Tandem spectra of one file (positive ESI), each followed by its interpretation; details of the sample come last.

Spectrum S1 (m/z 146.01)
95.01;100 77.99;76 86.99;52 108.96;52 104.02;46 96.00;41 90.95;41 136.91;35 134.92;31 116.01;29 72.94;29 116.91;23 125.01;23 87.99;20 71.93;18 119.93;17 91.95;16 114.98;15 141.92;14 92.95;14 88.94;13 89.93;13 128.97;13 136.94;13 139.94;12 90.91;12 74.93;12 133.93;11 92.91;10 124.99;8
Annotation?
Reads as inorganic or metal-containing ion. This scan alone may not settle the call. (p = 0.72). Retention time: 2.8 min.

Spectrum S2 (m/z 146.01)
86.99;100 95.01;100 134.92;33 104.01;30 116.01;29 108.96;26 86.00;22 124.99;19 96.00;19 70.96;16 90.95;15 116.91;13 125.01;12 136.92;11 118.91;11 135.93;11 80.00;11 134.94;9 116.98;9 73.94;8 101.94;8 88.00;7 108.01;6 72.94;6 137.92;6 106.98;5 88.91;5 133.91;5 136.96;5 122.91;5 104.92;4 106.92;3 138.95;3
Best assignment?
Reads as inorganic or metal-containing ion. This scan alone may not settle the call. (p = 0.72). Retention time: 2.8 min.

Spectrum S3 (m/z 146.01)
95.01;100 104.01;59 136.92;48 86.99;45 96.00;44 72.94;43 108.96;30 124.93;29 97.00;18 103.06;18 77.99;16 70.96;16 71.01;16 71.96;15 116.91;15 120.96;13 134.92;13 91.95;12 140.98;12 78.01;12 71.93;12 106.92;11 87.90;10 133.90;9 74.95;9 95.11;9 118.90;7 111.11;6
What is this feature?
Reads as inorganic or metal-containing ion. This scan alone may not settle the call. (p = 0.63). Retention time: 2.7 min.

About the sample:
Mass spectrometer: Maxis II HD Bruker q-TOF
Study design: A library of pure natural product standards isolated from various species was analyzed by untargeted LC-MS/MS in positive ion mode to build spectral libraries. of 96-well plates were pooled by column, and blank runs are included.
Run type: standard
Data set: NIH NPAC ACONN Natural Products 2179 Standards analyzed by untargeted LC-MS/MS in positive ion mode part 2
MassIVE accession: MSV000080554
